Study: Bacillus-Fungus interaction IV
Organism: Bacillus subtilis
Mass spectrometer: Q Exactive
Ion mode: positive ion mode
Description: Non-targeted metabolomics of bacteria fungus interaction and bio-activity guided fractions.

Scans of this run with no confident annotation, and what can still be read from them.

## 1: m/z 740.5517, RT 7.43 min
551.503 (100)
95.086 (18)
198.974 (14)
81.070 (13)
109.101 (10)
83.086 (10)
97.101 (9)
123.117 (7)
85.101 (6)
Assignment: Ranked ion formulas (unconfirmed): C38H78NO12+ 0.73. If C38H78NO12+: peaks explained: 551.503 C35H67O4+, 123.117 C9H15+, 109.101 C8H13+, 97.101 C7H13+, 95.086 C7H11+, 85.101 C6H13+, 83.086 C6H11+, 81.070 C6H9+. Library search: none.

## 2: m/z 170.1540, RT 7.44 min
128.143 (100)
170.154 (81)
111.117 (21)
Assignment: C10H20NO+; most likely C10H19NO as [M+H]+. No structure assigned. Confidence 0.89.
Ranked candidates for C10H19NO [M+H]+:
  N-oct-7-enylacetamide, C=CCCCCCCNC(C)=O, p=0.17
  none of these, p=0.83
Peak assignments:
  111.117 = C8H15+ (loss of C2H5NO)
  128.143 = C8H18N+ (loss of C2H2O)
  170.154 = C10H20NO+ (precursor)

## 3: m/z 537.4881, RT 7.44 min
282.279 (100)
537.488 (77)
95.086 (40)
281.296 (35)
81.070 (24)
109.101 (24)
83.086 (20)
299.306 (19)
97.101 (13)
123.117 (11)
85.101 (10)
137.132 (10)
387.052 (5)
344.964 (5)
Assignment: Fragments with one fitting formula: 137.132 C10H17+, 123.117 C9H15+, 109.101 C8H13+, 97.101 C7H13+, 95.086 C7H11+, 85.101 C6H13+, 83.086 C6H11+, 81.070 C6H9+. No formula scored well. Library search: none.
